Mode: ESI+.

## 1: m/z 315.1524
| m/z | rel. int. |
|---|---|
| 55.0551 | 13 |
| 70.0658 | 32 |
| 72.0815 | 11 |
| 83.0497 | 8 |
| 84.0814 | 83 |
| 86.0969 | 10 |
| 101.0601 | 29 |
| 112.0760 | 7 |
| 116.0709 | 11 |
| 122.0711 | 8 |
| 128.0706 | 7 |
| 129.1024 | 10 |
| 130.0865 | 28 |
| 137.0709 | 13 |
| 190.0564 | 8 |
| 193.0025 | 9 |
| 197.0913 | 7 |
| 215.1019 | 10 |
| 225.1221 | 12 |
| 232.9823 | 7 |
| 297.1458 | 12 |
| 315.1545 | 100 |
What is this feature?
Tentative composition C14H23N2O6+. Estimated probability 0.67. Eluted at 0.4 min.
Peak formulas, by exact mass: 315.1545 = C14H23N2O6+ precursor; 297.1458 = C14H21N2O5+ loss of H2O; 137.0709 = C7H9N2O+; 130.0865 = C6H12NO2+; 129.1024 = C6H13N2O+; 128.0706 = C6H10NO2+; 116.0709 = C5H10NO2+; 112.0760 = C6H10NO+; 101.0601 = C5H9O2+; 86.0969 = C5H12N+; 84.0814 = C5H10N+; 83.0497 = C5H7O+; 72.0815 = C4H10N+; 70.0658 = C4H8N+; 55.0551 = C4H7+

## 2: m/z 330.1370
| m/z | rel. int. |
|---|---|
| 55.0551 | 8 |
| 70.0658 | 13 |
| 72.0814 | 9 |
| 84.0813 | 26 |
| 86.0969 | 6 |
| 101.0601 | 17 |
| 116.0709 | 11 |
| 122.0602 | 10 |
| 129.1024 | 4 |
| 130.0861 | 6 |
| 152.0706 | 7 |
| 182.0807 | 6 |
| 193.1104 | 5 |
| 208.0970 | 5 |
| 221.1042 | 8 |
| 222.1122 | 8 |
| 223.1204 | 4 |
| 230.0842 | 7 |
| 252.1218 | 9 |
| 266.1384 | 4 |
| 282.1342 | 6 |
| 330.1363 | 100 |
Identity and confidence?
Losses from the precursor: CH4S to 282.1342. Candidate ion formulas, none certain: C15H24NO5S+ 0.73. Top candidate: [M+H]+ of C15H23NO5S. Under C15H24NO5S+: main product ions: 282.1342 C14H20NO5+, 266.1384 C14H20NO4+, 230.0842 C10H16NO3S+, 222.1122 C12H16NO3+, 208.0970 C11H14NO3+, 182.0807 C9H12NO3+, 152.0706 C8H10NO2+, 130.0861 C6H12NO2+, 122.0602 C7H8NO+, 116.0709 C5H10NO2+, 101.0601 C5H9O2+, 86.0969 C5H12N+, 84.0813 C5H10N+, 72.0814 C4H10N+, 70.0658 C4H8N+, 55.0551 C4H7+. Eluted at 0.4 min.

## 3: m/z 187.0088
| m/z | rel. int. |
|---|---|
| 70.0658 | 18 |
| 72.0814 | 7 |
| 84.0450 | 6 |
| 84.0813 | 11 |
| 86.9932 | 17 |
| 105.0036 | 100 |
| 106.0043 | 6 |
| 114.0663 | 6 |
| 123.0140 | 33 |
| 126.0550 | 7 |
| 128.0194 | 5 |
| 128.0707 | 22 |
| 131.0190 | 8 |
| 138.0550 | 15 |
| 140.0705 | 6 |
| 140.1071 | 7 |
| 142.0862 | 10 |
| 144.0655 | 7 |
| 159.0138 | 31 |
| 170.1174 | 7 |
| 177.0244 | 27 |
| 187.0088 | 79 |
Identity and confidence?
Losses from the precursor: CO to 159.0138. Eluted at 0.4 min.

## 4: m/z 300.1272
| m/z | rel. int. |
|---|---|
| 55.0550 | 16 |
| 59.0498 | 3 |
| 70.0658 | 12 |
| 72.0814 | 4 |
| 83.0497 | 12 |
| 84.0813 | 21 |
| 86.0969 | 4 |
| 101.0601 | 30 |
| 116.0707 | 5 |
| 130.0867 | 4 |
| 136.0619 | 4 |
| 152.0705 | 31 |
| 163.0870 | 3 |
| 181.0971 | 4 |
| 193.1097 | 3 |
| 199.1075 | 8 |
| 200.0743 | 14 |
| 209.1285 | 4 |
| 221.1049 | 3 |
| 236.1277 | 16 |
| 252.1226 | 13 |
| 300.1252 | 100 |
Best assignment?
Small ions: 136.0619 C5H6N5+, 130.0867 C6H12NO2+, 116.0707 C5H10NO2+, 101.0601 C5H9O2+, 86.0969 C5H12N+, 84.0813 C5H10N+, 83.0497 C5H7O+, 72.0814 C4H10N+, 70.0658 C4H8N+, 59.0498 C3H7O+, 55.0550 C4H7+. Candidate ion formulas, none certain: C14H22NO4S+ 0.11. Eluted at 0.4 min.

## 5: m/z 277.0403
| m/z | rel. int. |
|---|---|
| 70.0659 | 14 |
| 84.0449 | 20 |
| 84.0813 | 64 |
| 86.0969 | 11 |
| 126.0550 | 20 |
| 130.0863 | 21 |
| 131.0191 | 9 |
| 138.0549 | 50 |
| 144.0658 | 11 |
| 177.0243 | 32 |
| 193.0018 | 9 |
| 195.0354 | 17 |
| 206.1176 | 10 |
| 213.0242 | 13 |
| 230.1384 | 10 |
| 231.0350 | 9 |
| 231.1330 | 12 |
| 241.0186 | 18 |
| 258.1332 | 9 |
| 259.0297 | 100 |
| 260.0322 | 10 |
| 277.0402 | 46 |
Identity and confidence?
Losses from the precursor: H2O to 259.0297, CH2O2 + H2O to 213.0242. Candidate ion formulas, none certain: C10H14ClN2O3S+ 0.51. Top candidate: [M+H]+ of C10H13ClN2O3S. Under C10H14ClN2O3S+: peaks explained: 259.0297 C10H12ClN2O2S+, 231.0350 C9H12ClN2OS+, 213.0242 C9H10ClN2S+, 195.0354 C6H12ClN2OS+, 177.0243 C6H10ClN2S+, 144.0658 C6H10NO3+, 138.0549 C7H8NO2+, 130.0863 C6H12NO2+, 126.0550 C6H8NO2+, 86.0969 C5H12N+, 84.0813 C5H10N+, 84.0449 C4H6NO+, 70.0659 C4H8N+. Eluted at 0.4 min.

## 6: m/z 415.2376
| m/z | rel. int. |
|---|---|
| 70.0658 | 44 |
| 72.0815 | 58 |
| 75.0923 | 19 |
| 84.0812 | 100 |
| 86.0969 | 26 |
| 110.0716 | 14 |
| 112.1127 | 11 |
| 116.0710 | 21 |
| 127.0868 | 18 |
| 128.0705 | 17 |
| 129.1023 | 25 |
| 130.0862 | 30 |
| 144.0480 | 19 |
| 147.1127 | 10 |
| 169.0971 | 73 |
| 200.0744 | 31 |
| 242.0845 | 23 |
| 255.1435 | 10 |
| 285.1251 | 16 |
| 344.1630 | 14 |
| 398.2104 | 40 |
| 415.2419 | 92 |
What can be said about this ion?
Candidate ion formulas, none certain: C27H31N2O2+ 0.62; C19H35N4O4S+ 0.38. Under C27H31N2O2+: peaks explained: 398.2104 C27H28NO2+, 169.0971 C8H13N2O2+, 147.1127 C6H15N2O2+, 130.0862 C6H12NO2+, 129.1023 C6H13N2O+, 128.0705 C6H10NO2+, 127.0868 C6H11N2O+, 116.0710 C5H10NO2+, 112.1127 C7H14N+, 86.0969 C5H12N+, 84.0812 C5H10N+, 75.0923 C3H11N2+, 72.0815 C4H10N+, 70.0658 C4H8N+. Eluted at 0.5 min.

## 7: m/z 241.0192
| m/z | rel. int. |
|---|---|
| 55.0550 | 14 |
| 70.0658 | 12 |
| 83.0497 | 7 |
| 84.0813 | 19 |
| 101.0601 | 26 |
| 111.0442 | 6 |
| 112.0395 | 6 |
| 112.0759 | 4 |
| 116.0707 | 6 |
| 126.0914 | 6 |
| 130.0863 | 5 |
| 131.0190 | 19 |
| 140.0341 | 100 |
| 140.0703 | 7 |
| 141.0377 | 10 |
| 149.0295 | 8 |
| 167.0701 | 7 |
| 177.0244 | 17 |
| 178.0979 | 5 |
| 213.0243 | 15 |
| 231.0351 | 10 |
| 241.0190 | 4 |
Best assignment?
Losses from the precursor: CO to 213.0243. Small ions: 55.0550 C4H7+. Eluted at 0.4 min.

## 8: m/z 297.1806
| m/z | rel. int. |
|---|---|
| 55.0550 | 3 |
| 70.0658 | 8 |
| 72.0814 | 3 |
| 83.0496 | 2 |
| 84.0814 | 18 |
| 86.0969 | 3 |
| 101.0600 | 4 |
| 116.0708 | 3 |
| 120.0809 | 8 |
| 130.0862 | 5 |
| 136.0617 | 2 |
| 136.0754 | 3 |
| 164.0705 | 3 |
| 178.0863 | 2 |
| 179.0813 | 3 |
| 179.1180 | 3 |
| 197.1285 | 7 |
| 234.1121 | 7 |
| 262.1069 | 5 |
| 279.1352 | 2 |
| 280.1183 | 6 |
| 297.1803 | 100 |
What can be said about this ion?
Tentative composition C15H25N2O4+. Estimated probability 0.53. Eluted at 0.5 min.
Peak formulas, by exact mass: 297.1803 = C15H25N2O4+ precursor; 234.1121 = C13H16NO3+ loss of C2H9NO; 197.1285 = C10H17N2O2+; 179.1180 = C10H15N2O+; 179.0813 = C9H11N2O2+; 178.0863 = C10H12NO2+; 164.0705 = C9H10NO2+; 136.0754 = C8H10NO+; 130.0862 = C6H12NO2+; 120.0809 = C8H10N+; 116.0708 = C5H10NO2+; 101.0600 = C5H9O2+; 86.0969 = C5H12N+; 84.0814 = C5H10N+; 83.0496 = C5H7O+; 72.0814 = C4H10N+; 70.0658 = C4H8N+; 55.0550 = C4H7+

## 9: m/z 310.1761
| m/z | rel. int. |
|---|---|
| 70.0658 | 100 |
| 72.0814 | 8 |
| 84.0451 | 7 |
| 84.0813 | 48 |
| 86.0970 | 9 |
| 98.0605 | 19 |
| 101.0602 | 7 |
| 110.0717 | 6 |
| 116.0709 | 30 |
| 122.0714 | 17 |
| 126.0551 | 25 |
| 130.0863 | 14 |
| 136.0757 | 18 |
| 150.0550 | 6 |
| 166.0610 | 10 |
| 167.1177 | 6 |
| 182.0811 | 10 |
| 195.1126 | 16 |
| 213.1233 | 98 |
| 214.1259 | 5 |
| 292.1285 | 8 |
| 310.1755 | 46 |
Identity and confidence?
Tentatively Pro-Pro-Pro, O=C(O)C1CCCN1C(=O)C1CCCN1C(=O)C1CCCN1 or a related isomer (C15H23N3O4, [M+H]+). Estimated probability 0.70. Eluted at 0.4 min.
Peak formulas, by exact mass: 310.1755 = C15H24N3O4+ precursor; 213.1233 = C10H17N2O3+ loss of C5H7NO; 195.1126 = C10H15N2O2+; 182.0811 = C9H12NO3+; 167.1177 = C9H15N2O+; 166.0610 = C7H8N3O2+; 150.0550 = C8H8NO2+; 136.0757 = C8H10NO+; 130.0863 = C6H12NO2+; 126.0551 = C6H8NO2+; 122.0714 = C6H8N3+; 116.0709 = C5H10NO2+; 110.0717 = C5H8N3+; 101.0602 = C5H9O2+; 98.0605 = C5H8NO+; 86.0970 = C5H12N+; 84.0813 = C5H10N+; 84.0451 = C4H6NO+; 72.0814 = C4H10N+; 70.0658 = C4H8N+
Chance of each structure for C15H23N3O4 [M+H]+: 0.70 Pro-Pro-Pro, O=C(O)C1CCCN1C(=O)C1CCCN1C(=O)C1CCCN1; 0.30 not listed

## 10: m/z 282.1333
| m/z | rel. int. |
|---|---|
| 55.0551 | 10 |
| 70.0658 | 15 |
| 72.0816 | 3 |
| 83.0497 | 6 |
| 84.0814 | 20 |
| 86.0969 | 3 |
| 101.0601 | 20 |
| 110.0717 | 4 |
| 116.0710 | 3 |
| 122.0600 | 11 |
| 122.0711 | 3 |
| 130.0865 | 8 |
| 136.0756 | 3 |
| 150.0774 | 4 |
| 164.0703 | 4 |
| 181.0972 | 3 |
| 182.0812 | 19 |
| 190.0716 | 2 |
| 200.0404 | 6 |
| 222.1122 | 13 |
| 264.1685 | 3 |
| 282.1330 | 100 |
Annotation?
Tentative composition C14H20NO5+. This scan alone may not settle the call. Estimated probability 0.69. Eluted at 0.4 min.
Peak formulas, by exact mass: 282.1330 = C14H20NO5+ precursor; 222.1122 = C12H16NO3+ loss of C2H4O2; 190.0716 = C7H12NO5+ loss of C7H8; 182.0812 = C9H12NO3+; 164.0703 = C9H10NO2+; 136.0756 = C8H10NO+; 130.0865 = C6H12NO2+; 122.0600 = C7H8NO+; 116.0710 = C5H10NO2+; 101.0601 = C5H9O2+; 86.0969 = C5H12N+; 84.0814 = C5H10N+; 83.0497 = C5H7O+; 72.0816 = C4H10N+; 70.0658 = C4H8N+; 55.0551 = C4H7+

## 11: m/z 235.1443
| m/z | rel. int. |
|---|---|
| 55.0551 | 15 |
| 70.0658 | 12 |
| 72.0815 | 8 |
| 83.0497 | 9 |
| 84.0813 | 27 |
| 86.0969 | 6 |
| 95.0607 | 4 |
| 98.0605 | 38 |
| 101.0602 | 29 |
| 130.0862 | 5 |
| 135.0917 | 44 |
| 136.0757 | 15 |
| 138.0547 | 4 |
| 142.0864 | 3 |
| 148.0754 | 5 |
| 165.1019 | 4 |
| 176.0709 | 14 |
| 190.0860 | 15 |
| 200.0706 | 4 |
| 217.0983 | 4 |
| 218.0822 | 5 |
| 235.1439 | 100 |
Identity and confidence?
Tentative composition C13H19N2O2+. Another ion of the same compound would help confirm this. Estimated probability 0.61. Eluted at 0.5 min.
Peak formulas, by exact mass: 235.1439 = C13H19N2O2+ precursor; 190.0860 = C11H12NO2+ loss of C2H7N; 176.0709 = C10H10NO2+ loss of C3H9N; 165.1019 = C9H13N2O+ loss of C4H6O; 148.0754 = C9H10NO+ loss of C4H9NO; 142.0864 = C7H12NO2+ loss of C6H7N; 138.0547 = C7H8NO2+ loss of C6H11N; 136.0757 = C8H10NO+ loss of C5H9NO; 135.0917 = C8H11N2+; 130.0862 = C6H12NO2+; 101.0602 = C5H9O2+; 98.0605 = C5H8NO+; 95.0607 = C5H7N2+; 86.0969 = C5H12N+; 84.0813 = C5H10N+; 83.0497 = C5H7O+; 72.0815 = C4H10N+; 70.0658 = C4H8N+; 55.0551 = C4H7+

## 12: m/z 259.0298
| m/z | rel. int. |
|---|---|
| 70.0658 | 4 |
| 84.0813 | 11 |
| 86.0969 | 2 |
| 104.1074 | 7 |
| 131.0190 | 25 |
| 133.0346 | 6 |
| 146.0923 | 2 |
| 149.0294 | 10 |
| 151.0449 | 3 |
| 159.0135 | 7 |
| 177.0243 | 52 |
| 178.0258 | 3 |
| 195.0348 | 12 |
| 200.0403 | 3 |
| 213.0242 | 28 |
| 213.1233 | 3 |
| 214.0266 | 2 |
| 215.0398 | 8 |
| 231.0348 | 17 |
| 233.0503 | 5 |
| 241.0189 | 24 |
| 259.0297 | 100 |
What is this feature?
Losses from the precursor: H2O to 241.0189, CO to 231.0348, CO2 to 215.0398, CH2O2 to 213.0242. Eluted at 0.4 min.

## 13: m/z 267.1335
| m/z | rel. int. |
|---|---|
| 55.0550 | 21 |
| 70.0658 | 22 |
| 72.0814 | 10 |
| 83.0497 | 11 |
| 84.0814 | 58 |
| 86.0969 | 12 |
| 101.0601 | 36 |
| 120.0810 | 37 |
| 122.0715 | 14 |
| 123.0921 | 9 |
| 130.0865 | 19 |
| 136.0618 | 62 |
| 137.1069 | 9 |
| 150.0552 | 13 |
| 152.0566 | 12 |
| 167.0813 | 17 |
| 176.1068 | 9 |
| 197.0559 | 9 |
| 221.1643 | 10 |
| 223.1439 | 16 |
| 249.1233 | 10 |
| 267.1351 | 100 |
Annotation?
Tentative composition C13H19N2O4+. This scan alone may not settle the call. Estimated probability 0.81. Eluted at 0.4 min.
Peak formulas, by exact mass: 267.1351 = C13H19N2O4+ precursor; 249.1233 = C13H17N2O3+ loss of H2O; 223.1439 = C12H19N2O2+ loss of CO2; 197.0559 = C8H9N2O4+ loss of C5H10; 176.1068 = C11H14NO+ loss of C2H5NO3; 167.0813 = C8H11N2O2+; 150.0552 = C8H8NO2+; 137.1069 = C8H13N2+; 130.0865 = C6H12NO2+; 123.0921 = C7H11N2+; 120.0810 = C8H10N+; 101.0601 = C5H9O2+; 86.0969 = C5H12N+; 84.0814 = C5H10N+; 83.0497 = C5H7O+; 72.0814 = C4H10N+; 70.0658 = C4H8N+; 55.0550 = C4H7+

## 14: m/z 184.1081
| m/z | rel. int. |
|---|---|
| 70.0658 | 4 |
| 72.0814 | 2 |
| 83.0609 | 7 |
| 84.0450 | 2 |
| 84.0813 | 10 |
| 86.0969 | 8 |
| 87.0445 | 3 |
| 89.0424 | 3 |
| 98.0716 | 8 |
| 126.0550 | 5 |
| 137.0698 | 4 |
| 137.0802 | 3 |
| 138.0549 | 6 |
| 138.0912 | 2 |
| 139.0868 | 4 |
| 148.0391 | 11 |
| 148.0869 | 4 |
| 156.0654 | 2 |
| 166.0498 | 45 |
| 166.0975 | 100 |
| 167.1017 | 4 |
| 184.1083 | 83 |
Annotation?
Ion C8H14N3O2+, likely [M+H]+ of C8H13N3O2; structure open. Estimated probability 0.76. Eluted at 0.5 min.
Peak formulas, by exact mass: 184.1083 = C8H14N3O2+ precursor; 166.0975 = C8H12N3O+ loss of H2O; 148.0869 = C8H10N3+ loss of 2 H2O; 138.0549 = C7H8NO2+ loss of CH6N2; 126.0550 = C6H8NO2+ loss of C2H6N2; 98.0716 = C4H8N3+ loss of C4H6O2; 86.0969 = C5H12N+ loss of C3H2N2O2; 84.0813 = C5H10N+; 83.0609 = C4H7N2+; 70.0658 = C4H8N+

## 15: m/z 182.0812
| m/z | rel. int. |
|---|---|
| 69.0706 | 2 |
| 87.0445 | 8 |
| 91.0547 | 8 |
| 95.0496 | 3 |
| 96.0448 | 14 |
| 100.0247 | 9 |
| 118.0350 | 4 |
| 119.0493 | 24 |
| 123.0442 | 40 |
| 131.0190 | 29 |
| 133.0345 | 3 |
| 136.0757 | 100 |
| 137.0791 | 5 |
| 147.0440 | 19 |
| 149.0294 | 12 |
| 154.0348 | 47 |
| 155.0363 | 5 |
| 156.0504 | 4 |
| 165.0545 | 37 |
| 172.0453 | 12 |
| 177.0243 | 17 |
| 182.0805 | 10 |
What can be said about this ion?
Likely Tyrosine, NC(Cc1ccc(O)cc1)C(=O)O (C9H11NO3, [M+H]+). Class: Carboxylic acids and derivatives. Estimated probability 0.81. Eluted at 0.4 min.
Peak formulas, by exact mass: 182.0805 = C9H12NO3+ precursor; 165.0545 = C9H9O3+ loss of NH3; 147.0440 = C9H7O2+ loss of H2O + NH3; 136.0757 = C8H10NO+ tyrosine immonium; 123.0442 = C7H7O2+ loss of C2H5NO; 119.0493 = C8H7O+ loss of CH5NO2; 96.0448 = C5H6NO+ loss of C4H6O2; 91.0547 = C7H7+ benzyl/tropylium; 87.0445 = C4H7O2+ loss of C5H5NO
Chance of each structure for C9H11NO3 [M+H]+: 0.81 Tyrosine, NC(Cc1ccc(O)cc1)C(=O)O; 0.19 not listed

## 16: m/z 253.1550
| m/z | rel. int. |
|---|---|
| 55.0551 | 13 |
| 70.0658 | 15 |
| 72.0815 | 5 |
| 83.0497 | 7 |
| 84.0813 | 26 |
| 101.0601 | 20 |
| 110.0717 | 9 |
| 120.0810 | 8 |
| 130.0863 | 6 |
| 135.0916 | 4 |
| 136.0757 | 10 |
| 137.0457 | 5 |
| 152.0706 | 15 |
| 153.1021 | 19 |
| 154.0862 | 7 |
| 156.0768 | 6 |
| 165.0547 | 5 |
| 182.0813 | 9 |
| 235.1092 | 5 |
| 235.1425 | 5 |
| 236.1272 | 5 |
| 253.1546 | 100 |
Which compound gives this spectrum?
Ion C13H21N2O3+, likely [M+H]+ of C13H20N2O3; structure open. This scan alone may not settle the call. Estimated probability 0.84. Eluted at 0.5 min.
Peak formulas, by exact mass: 253.1546 = C13H21N2O3+ precursor; 182.0813 = C9H12NO3+ loss of C4H9N; 165.0547 = C9H9O3+ loss of C4H12N2; 154.0862 = C8H12NO2+ loss of C5H9NO; 153.1021 = C8H13N2O+; 152.0706 = C8H10NO2+; 136.0757 = C8H10NO+; 135.0916 = C8H11N2+; 130.0863 = C6H12NO2+; 120.0810 = C8H10N+; 101.0601 = C5H9O2+; 84.0813 = C5H10N+; 83.0497 = C5H7O+; 72.0815 = C4H10N+; 70.0658 = C4H8N+; 55.0551 = C4H7+
Chance of each structure for C13H20N2O3 [M+H]+: 0.22 NCCCCNC(Cc1ccc(O)cc1)C(=O)O; 0.06 N-(4-aminobutyl)-3-(3,4-dihydroxyphenyl)propanimidic acid, NCCCCNC(=O)CCc1ccc(O)c(O)c1; 0.03 NCCCCNC(=O)C(O)Cc1ccc(O)cc1 (in silico); 0.69 not listed

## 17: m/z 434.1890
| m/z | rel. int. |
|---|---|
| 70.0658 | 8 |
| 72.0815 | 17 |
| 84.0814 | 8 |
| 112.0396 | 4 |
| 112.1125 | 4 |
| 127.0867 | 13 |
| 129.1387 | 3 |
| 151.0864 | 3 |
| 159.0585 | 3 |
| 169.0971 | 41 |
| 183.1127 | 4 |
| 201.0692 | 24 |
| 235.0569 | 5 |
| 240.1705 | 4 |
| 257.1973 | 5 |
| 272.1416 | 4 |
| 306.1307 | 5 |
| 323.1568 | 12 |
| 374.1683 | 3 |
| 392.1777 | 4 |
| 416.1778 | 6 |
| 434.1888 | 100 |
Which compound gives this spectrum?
Ion C17H32N5O4S2+, likely [M+H]+ of C17H31N5O4S2; structure open. Estimated probability 0.87. Eluted at 0.4 min.
Peak formulas, by exact mass: 434.1888 = C17H32N5O4S2+ precursor; 416.1778 = C17H30N5O3S2+ loss of H2O; 392.1777 = C15H30N5O3S2+ loss of C2H2O; 374.1683 = C15H28N5O2S2+ loss of C2H4O2; 323.1568 = C12H27N4O2S2+; 306.1307 = C12H24N3O2S2+; 257.1973 = C12H25N4O2+; 240.1705 = C12H22N3O2+; 235.0569 = C8H15N2O2S2+; 201.0692 = C8H13N2O2S+; 183.1127 = C9H15N2O2+; 169.0971 = C8H13N2O2+; 159.0585 = C6H11N2OS+; 151.0864 = C8H11N2O+; 129.1387 = C7H17N2+; 127.0867 = C6H11N2O+; 112.1125 = C7H14N+; 112.0396 = C5H6NO2+; 84.0814 = C5H10N+; 72.0815 = C4H10N+; 70.0658 = C4H8N+

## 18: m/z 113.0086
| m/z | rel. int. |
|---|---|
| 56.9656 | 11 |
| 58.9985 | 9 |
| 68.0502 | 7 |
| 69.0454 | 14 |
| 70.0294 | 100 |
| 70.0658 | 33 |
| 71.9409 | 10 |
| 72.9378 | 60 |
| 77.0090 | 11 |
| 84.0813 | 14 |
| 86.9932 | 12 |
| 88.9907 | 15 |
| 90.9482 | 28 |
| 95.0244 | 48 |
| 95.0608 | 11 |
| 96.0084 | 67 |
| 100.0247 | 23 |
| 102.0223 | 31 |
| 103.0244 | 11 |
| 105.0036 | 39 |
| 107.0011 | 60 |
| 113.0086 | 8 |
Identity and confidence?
Unknown. Eluted at 0.3 min.

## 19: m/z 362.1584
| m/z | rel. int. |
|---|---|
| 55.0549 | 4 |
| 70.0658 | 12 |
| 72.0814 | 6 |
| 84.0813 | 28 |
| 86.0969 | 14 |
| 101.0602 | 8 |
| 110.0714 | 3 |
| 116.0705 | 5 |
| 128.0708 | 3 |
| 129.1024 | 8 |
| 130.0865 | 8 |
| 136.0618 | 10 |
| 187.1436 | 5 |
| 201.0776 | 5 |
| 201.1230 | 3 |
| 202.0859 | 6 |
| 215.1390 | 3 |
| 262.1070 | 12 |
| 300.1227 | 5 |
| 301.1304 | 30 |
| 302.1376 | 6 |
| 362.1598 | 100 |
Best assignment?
Tentative composition C19H24NO6+. This scan alone may not settle the call. Estimated probability 0.71. Eluted at 0.5 min.
Peak formulas, by exact mass: 362.1598 = C19H24NO6+ precursor; 301.1304 = C17H19NO4+•; 300.1227 = C17H18NO4+ loss of C2H6O2; 262.1070 = C14H16NO4+; 202.0859 = C12H12NO2+; 130.0865 = C6H12NO2+; 128.0708 = C6H10NO2+; 116.0705 = C5H10NO2+; 101.0602 = C5H9O2+; 86.0969 = C5H12N+; 84.0813 = C5H10N+; 72.0814 = C4H10N+; 70.0658 = C4H8N+; 55.0549 = C4H7+

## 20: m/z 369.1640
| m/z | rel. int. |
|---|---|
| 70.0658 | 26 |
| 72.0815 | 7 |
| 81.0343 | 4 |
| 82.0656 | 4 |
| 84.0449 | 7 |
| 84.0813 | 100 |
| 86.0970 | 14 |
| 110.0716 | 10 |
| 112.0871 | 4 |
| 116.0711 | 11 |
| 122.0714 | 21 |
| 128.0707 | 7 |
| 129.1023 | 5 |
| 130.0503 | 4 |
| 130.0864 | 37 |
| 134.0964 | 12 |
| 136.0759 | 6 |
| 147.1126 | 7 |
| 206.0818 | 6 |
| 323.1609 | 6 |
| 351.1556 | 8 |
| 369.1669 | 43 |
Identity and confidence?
Candidate ion formulas, none certain: C17H25N2O7+ 0.51. Top candidate: [M+H]+ of C17H24N2O7. Under C17H25N2O7+: fragment formulas: 351.1556 C17H23N2O6+, 323.1609 C16H23N2O5+, 206.0818 C11H12NO3+, 147.1126 C6H15N2O2+, 136.0759 C8H10NO+, 134.0964 C9H12N+, 130.0864 C6H12NO2+, 130.0503 C5H8NO3+, 129.1023 C6H13N2O+, 128.0707 C6H10NO2+, 116.0711 C5H10NO2+, 86.0970 C5H12N+, 84.0813 C5H10N+, 84.0449 C4H6NO+, 82.0656 C5H8N+, 81.0343 C5H5O+, 72.0815 C4H10N+, 70.0658 C4H8N+. Eluted at 0.5 min.

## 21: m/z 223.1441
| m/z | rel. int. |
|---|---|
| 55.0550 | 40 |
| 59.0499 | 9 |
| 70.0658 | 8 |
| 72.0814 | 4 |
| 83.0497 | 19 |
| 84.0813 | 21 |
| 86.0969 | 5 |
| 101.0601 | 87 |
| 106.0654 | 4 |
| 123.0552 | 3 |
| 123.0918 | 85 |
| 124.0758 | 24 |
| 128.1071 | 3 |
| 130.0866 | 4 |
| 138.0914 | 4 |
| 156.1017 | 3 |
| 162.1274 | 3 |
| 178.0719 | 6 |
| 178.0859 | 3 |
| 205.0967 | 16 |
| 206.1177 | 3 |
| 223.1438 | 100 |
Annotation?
Tentative composition C12H19N2O2+. This scan alone may not settle the call. Estimated probability 0.81. Eluted at 0.4 min.
Peak formulas, by exact mass: 223.1438 = C12H19N2O2+ precursor; 138.0914 = C8H12NO+ loss of C4H7NO; 130.0866 = C6H12NO2+ loss of C6H7N; 124.0758 = C7H10NO+ loss of C5H9NO; 123.0918 = C7H11N2+; 106.0654 = C7H8N+; 101.0601 = C5H9O2+; 86.0969 = C5H12N+; 84.0813 = C5H10N+; 83.0497 = C5H7O+; 72.0814 = C4H10N+; 70.0658 = C4H8N+; 59.0499 = C3H7O+; 55.0550 = C4H7+

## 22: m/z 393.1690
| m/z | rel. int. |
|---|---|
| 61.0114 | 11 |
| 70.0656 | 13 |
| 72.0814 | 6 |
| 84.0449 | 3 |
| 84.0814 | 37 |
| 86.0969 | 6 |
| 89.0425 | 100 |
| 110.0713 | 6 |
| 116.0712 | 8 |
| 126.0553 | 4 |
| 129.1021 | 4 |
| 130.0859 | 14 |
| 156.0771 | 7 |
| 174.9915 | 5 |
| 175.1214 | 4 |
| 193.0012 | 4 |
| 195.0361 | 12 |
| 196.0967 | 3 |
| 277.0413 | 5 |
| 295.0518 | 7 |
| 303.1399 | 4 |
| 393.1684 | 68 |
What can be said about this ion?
Small ions: 156.0771 C6H10N3O2+, 116.0712 C5H10NO2+, 110.0713 C5H8N3+, 86.0969 C5H12N+, 84.0814 C5H10N+, 72.0814 C4H10N+, 70.0656 C4H8N+. Eluted at 0.4 min.

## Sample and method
Organism or sample type: Rattus norvegicus
MS platform: Q Exactive
Sample: treatment: prebiotic diet (GOS and polydextrose); extract: methanol-water methanol-water (1:1); time: time point 1; material: feces; strain: Sprague Dawley; latitude and longitude as deposited: 42.06 N, 87.67 W; method: C18 reverse phase, positive mode, Q Exactive
Project: ONR Primary - Stool and Plasma
